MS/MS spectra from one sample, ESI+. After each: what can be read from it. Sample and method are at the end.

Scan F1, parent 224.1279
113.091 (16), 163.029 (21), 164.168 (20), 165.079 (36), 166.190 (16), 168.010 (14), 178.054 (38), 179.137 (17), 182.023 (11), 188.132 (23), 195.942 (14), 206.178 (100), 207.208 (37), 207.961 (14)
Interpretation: Ion formula probably C12H18NO3+. Some main peaks are unassigned, so the spectrum may be mixed. Eluted at 0.7 min.

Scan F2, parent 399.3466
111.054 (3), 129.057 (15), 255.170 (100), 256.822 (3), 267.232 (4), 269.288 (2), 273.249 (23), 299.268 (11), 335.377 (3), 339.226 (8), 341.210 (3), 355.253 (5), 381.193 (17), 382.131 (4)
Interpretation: Ion formula C24H47O4+; adduct and structure open. This scan alone may not settle the call. Some main peaks are unassigned, so the spectrum may be mixed. Eluted at 1.0 min.

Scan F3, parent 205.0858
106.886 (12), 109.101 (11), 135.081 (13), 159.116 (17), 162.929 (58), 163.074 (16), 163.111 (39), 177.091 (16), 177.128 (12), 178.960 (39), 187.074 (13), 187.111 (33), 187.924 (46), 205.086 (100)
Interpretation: Ion formula probably C12H13O3+. This scan alone may not settle the call. Eluted at 1.2 min.

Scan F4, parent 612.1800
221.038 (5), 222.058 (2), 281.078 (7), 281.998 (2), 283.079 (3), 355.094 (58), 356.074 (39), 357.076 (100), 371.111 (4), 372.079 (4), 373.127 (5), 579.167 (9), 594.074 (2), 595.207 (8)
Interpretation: Likely siloxane background ion. This scan alone may not settle the call. Eluted at 1.3 min.

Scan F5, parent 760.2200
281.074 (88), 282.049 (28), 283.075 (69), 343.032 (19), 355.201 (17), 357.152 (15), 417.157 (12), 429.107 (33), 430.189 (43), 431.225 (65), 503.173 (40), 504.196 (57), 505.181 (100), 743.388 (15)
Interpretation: Likely siloxane background ion. This scan alone may not settle the call. Eluted at 1.5 min.

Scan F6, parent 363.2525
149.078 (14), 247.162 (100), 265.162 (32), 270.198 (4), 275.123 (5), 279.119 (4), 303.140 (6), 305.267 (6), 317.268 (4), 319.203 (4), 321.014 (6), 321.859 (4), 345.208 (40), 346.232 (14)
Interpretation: Ion formula probably C22H35O4+. This scan alone may not settle the call. Some main peaks are unassigned, so the spectrum may be mixed. Eluted at 1.5 min.

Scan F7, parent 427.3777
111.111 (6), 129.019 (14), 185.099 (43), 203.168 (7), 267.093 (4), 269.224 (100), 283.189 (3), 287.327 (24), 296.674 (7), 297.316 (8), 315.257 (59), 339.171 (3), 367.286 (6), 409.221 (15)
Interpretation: Ion formula probably C26H51O4+. This scan alone may not settle the call. Some main peaks are unassigned, so the spectrum may be mixed. Eluted at 1.6 min.

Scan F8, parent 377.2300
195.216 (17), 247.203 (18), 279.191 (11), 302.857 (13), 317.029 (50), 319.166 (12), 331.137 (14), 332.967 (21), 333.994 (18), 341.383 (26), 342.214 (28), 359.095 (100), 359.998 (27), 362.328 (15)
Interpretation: Ion formula probably C20H34NaO5+. This scan alone may not settle the call. Some main peaks are unassigned, so the spectrum may be mixed. Eluted at 1.6 min.

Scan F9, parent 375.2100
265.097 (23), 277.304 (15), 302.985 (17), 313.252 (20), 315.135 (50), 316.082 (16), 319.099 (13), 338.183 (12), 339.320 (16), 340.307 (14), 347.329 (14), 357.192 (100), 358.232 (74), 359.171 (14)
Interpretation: Ion formula probably C20H32NaO5+. This scan alone may not settle the call. Some main peaks are unassigned, so the spectrum may be mixed. Eluted at 1.6 min.

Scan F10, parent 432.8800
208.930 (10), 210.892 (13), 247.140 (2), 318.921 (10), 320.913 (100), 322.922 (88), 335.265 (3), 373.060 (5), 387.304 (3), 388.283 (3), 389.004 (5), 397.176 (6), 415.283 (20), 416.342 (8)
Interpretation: Likely inorganic or metal-containing ion. This scan alone may not settle the call. Eluted at 1.7 min.

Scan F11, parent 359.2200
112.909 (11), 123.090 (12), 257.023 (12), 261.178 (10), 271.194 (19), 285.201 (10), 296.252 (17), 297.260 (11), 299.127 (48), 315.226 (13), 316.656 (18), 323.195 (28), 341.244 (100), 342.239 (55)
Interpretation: Ion formula probably C22H31O4+. This scan alone may not settle the call. Some main peaks are unassigned, so the spectrum may be mixed. Eluted at 1.8 min.

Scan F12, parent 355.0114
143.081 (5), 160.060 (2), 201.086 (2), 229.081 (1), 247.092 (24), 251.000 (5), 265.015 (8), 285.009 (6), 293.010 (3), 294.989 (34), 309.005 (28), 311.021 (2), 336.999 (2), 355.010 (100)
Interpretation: Neutral losses: CH2O2 to 309.005, C2H4O2 to 294.989. Formula: undetermined. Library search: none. Eluted at 2.5 min.

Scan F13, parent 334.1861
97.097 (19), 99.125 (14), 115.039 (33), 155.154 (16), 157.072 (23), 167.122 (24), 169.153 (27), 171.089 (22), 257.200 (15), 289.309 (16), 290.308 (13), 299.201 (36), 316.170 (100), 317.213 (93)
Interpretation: By mass alone: 155.154 C9H19N2+, 115.039 C5H7O3+. Formula: undetermined. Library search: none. Eluted at 2.6 min.

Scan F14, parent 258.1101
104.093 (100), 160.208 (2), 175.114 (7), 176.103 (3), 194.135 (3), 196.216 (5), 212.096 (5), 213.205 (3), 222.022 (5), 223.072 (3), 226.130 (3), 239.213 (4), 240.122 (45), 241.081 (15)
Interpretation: Ion formula probably C8H21NO6P+. This scan alone may not settle the call. Eluted at 2.7 min.

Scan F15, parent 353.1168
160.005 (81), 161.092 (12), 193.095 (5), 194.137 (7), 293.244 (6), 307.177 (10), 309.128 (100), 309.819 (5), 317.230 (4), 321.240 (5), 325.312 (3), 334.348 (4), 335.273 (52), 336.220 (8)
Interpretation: [M+H]+ of C16H20N2O5S; best candidate, uncertain: Benzylpenicilloic acid, CC1(C)SC(C(NC(=O)Cc2ccccc2)C(=O)O)NC1C(=O)O. Class: Carboxylic acids and derivatives. This scan alone may not settle the call. Eluted at 2.7 min.
Ranked candidates for C16H20N2O5S [M+H]+: 0.65 Benzylpenicilloic acid, CC1(C)SC(C(NC(=O)Cc2ccccc2)C(=O)O)NC1C(=O)O; 0.06 CC1(C)C(C(=O)O)N2C(=O)C(NC(=O)Cc3ccccc3)C2[SH]1O; 0.29 not listed
Assigned peaks: 160.005: C5H6NO3S+; 161.092: C6H13N2O3+; 309.128: C15H21N2O3S+

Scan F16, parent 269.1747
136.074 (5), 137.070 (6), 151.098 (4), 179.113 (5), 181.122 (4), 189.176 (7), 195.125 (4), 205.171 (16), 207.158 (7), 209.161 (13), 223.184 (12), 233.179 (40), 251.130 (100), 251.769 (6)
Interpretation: Ion formula C15H25O4+; adduct and structure open. This scan alone may not settle the call. Some main peaks are unassigned, so the spectrum may be mixed. Eluted at 2.8 min.

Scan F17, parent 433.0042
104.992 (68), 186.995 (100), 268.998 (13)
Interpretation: Probably not a sample metabolite as such: salt cluster ion, C10H15O10Na6+. Eluted at 3.1 min.

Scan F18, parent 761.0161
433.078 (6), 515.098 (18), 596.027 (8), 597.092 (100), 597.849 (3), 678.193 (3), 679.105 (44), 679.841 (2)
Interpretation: Probably not a sample metabolite as such: salt cluster ion, C18H27O18Na10+. This scan alone may not settle the call. Eluted at 3.1 min.

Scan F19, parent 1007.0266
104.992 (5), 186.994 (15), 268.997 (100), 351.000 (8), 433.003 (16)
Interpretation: Probably not a sample metabolite as such: salt cluster ion, C24H36O24Na13+. Eluted at 3.2 min.

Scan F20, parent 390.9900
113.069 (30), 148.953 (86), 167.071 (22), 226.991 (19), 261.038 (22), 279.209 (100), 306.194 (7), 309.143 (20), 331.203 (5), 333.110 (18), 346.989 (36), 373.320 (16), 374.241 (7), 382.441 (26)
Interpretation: Likely inorganic or metal-containing ion. This scan alone may not settle the call. Eluted at 3.3 min.

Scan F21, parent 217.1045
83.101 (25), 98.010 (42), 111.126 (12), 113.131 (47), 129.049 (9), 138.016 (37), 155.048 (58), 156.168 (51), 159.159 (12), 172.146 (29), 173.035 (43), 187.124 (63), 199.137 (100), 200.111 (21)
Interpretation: By mass alone: 113.131 C8H17+. Formula: undetermined. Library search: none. Eluted at 3.3 min.

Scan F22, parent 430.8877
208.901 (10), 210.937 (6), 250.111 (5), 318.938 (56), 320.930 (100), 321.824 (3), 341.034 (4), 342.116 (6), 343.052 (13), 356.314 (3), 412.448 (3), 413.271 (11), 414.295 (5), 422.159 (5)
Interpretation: Likely inorganic or metal-containing ion. This scan alone may not settle the call. Eluted at 3.7 min.

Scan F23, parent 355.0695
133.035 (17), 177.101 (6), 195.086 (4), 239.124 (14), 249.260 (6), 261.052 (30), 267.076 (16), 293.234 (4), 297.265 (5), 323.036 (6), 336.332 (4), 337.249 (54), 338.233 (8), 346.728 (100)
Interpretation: Likely siloxane background ion. This scan alone may not settle the call. Eluted at 3.7 min.

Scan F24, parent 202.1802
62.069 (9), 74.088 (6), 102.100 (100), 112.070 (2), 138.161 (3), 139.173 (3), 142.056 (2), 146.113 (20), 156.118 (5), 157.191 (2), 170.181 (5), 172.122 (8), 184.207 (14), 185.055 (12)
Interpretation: Ion formula probably C11H24NO2+. Some main peaks are unassigned, so the spectrum may be mixed. Eluted at 3.8 min.

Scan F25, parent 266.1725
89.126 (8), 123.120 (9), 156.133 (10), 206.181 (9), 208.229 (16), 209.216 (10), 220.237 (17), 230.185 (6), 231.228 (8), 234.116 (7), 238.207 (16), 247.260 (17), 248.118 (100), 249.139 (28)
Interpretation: Ion formula C13H25NNaO3+; adduct and structure open. Another ion of the same compound would help confirm this. Eluted at 3.9 min.

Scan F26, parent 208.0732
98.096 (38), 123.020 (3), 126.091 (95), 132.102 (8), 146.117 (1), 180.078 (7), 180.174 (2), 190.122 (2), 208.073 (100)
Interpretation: By mass alone: 98.096 C6H12N+. Candidate ion formulas, none certain: C7H15NO4P+ (85% of fragment height). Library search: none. Eluted at 3.9 min.

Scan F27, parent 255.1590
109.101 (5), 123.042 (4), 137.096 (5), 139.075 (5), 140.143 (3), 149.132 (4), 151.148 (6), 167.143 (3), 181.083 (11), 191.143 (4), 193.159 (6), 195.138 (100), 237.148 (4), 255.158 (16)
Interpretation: C14H23O4+; most likely C14H22O4 as [M+H]+. No structure assigned. Eluted at 4.1 min.
Assigned peaks: 109.101: C8H13+; 137.096: C9H13O+; 139.075: C8H11O2+; 149.132: C11H17+; 151.148: C11H19+; 191.143: C13H19O+; 193.159: C13H21O+; 195.138: C12H19O2+; 255.158: C14H23O4+ (precursor)

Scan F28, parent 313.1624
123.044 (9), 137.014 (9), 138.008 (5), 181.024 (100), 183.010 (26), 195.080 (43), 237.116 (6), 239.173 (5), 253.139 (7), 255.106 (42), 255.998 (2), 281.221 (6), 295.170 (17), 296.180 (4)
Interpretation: Ion formula probably C14H26NaO6+. This scan alone may not settle the call. Some main peaks are unassigned, so the spectrum may be mixed. Eluted at 4.1 min.

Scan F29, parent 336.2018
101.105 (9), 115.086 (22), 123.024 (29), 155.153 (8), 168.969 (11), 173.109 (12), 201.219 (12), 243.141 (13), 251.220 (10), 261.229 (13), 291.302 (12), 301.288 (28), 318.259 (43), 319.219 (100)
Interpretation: By mass alone: 155.153 C9H19N2+, 115.086 C5H11N2O+. Formula: undetermined. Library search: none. Eluted at 4.1 min.

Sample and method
Organism: Homo sapiens
MS platform: LTQ Orbitrap Velos
Sample metadata: treatment: icMERS-CoV infection; time: 36 h; method: lipidomics LC-MS/MS, HSST3 column, positive mode; material: primary lung fibroblasts
Project: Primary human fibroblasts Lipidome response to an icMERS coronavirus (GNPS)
